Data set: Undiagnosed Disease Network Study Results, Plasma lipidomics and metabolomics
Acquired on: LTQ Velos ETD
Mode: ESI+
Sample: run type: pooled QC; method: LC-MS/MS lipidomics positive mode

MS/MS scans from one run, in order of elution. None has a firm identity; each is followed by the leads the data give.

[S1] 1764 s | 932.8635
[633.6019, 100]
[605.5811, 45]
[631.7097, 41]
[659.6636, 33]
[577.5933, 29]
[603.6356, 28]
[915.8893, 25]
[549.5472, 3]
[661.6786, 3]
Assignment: Best ion formula, uncertain: C59H114NO6+.

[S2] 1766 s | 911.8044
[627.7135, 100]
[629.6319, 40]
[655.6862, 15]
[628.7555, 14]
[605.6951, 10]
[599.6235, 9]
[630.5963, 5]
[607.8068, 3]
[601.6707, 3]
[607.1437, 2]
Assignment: Composition C57H108NaO6+; not identified further. This scan alone may not settle the call.

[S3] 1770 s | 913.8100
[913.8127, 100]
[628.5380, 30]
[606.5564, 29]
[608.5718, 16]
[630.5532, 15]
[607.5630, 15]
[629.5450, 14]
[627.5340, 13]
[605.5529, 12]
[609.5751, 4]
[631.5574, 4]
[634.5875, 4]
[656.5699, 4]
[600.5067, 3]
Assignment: Unknown.
